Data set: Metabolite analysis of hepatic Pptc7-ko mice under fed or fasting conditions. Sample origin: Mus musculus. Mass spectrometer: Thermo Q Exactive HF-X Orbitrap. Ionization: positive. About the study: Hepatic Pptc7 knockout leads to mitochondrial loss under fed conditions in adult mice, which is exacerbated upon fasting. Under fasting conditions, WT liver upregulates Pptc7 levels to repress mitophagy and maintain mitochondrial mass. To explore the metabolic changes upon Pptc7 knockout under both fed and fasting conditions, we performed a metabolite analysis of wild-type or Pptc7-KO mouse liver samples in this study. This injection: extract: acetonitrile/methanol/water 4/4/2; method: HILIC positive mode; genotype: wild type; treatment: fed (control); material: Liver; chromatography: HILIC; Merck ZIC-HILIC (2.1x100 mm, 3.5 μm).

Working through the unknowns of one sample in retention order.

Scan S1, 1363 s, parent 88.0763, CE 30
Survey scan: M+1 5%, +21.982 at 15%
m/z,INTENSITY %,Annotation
53.039,3,C4H5+ (loss of H2O + NH3)
58.066,4,C3H8N+ (loss of CH2O)
59.050,3,C3H7O+ (loss of CH3N)
60.045,2,C2H6NO+ (loss of C2H4)
60.081,2,C3H10N+ (loss of CO)
70.066,45,C4H8N+ (loss of H2O)
71.050,9,C4H7O+ (loss of NH3)
71.061,3,
88.076,100,C4H10NO+ precursor
ID: C4H10NO+; most likely C4H9NO as [M+H]+. No structure assigned. (p = 0.81).
Structure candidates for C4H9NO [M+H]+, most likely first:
- 2-methylazetidin-2-ol, CC1(O)CCN1, p=4%
- 3-aminobut-3-en-2-ol, C=C(N)C(C)O, p=4%
- 1-imino-2-methylpropan-2-ol, CC(C)(O)C=N, p=3%
- something else, p=89%

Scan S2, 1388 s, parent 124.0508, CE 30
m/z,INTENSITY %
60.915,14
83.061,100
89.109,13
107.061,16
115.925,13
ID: No confident match or formula. The spectrum may be mixed.

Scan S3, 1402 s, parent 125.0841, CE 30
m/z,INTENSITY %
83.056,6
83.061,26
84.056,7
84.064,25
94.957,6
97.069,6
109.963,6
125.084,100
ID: By mass alone: 84.056 C3H6N3+, 83.061 C4H7N2+. The spectrum may be mixed.

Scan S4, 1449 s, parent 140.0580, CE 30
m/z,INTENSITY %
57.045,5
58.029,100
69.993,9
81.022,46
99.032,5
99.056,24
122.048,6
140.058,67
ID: By mass alone: 99.056 C4H7N2O+, 57.045 C2H5N2+. The spectrum may be mixed.
